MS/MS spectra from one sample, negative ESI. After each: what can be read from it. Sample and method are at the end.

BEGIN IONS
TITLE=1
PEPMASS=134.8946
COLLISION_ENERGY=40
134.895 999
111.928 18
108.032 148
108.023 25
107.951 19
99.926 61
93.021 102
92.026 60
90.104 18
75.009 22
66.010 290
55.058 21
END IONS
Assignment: Formula: undetermined. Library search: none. The spectrum may be mixed. It comes off at 6.3 min.

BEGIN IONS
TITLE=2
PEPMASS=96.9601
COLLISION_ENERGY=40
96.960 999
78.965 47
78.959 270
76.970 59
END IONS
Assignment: Likely inorganic or metal-containing ion. It comes off at 6.3 min.

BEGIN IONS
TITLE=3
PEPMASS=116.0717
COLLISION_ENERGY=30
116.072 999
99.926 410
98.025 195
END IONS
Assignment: Ion C5H10NO2-, likely [M-H]- of C5H11NO2; structure open. The spectrum may be mixed. It comes off at 6.4 min.

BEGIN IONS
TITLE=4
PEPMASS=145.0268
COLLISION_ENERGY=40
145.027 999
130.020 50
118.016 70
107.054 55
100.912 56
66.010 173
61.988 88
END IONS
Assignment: Composition C5HN6-; not identified further. It comes off at 6.4 min.

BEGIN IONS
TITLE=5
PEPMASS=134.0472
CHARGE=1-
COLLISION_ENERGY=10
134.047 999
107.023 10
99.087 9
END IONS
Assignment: Composition C5H4N5-; not identified further. This scan alone may not settle the call. It comes off at 6.4 min.

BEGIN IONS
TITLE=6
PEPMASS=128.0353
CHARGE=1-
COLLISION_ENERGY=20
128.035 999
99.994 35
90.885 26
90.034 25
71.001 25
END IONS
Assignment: Composition C5H6NO3-; not identified further. It comes off at 6.4 min.

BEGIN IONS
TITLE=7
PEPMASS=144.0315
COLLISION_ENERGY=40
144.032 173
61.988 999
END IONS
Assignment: Tentative composition C6H2N5-. Some main peaks are unassigned, so the spectrum may be mixed. The spectrum may be mixed. It comes off at 6.4 min.

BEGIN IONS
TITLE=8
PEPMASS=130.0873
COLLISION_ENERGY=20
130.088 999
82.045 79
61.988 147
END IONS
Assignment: Composition C6H12NO2-; not identified further. This scan alone may not settle the call. It comes off at 6.4 min.

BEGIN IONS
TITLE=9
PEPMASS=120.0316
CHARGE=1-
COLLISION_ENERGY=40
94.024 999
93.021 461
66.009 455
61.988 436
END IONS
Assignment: Tentative composition C4H2N5-. This scan alone may not settle the call. Some main peaks are unassigned, so the spectrum may be mixed. It comes off at 6.4 min.

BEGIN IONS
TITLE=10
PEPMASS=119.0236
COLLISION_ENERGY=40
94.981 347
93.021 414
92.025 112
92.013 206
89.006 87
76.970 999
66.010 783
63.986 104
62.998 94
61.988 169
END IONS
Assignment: Formula: undetermined. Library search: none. The spectrum may be mixed. It comes off at 6.4 min.

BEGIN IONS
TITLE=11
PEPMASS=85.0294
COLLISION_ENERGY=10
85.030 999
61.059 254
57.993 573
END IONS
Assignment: Composition C4H5O2-; not identified further. Possibly formed in the source. The spectrum may be mixed. It comes off at 6.4 min.

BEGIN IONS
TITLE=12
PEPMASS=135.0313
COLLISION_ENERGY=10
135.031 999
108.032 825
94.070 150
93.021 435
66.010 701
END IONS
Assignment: Composition C5H3N4O-; not identified further. The spectrum may be mixed. It comes off at 6.5 min.

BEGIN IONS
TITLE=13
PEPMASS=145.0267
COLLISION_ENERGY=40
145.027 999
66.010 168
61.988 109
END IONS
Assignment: Tentative composition C5HN6-. This scan alone may not settle the call. It comes off at 6.5 min.

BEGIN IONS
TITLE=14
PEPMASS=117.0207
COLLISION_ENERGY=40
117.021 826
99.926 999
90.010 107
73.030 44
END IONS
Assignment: Likely inorganic or metal-containing ion. The spectrum may be mixed. It comes off at 6.5 min.

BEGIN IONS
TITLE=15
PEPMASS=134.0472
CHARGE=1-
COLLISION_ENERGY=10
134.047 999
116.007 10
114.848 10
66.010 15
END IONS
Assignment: Composition C5H4N5-; not identified further. It comes off at 6.5 min.

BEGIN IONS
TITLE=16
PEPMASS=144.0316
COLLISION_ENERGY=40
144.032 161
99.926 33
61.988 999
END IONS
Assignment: Tentative composition C6H2N5-. Some main peaks are unassigned, so the spectrum may be mixed. The spectrum may be mixed. It comes off at 6.5 min.

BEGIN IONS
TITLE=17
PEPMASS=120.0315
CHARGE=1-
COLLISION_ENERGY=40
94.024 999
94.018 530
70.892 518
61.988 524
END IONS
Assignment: Composition C4H2N5-; not identified further. This scan alone may not settle the call. Some main peaks are unassigned, so the spectrum may be mixed. It comes off at 6.5 min.

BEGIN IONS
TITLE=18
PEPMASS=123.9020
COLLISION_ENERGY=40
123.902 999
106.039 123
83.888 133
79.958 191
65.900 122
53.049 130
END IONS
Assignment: Likely inorganic or metal-containing ion. It comes off at 6.5 min.

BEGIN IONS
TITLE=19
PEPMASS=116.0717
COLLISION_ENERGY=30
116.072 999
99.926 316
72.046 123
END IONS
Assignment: Tentative composition C5H10NO2-. The spectrum may be mixed. It comes off at 6.5 min.

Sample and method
Instrument: Thermo Orbitrap Exploris 120
Preparation in this study: 25 mg colon homogenized in 80% methanol, extracted at -20°C, dried, reconstituted; HILIC (Atlantis BEH Z-HILIC) LC-MS on Orbitrap Exploris 120, negative ESI, m/z 70-1050; pooled QC.
Sample metadata: method: QC scan range m/z 70-160; run type: pooled QC; chromatography: HILIC; Atlantis Premier BEH Z-HILIC Column (2.1 × 100 mm, 1.7 μm); material: Colon
Data set: Untargeted metabolomics of the colon tissues from TIGARf/f mice and TIGARf/fVil1-Cre mice
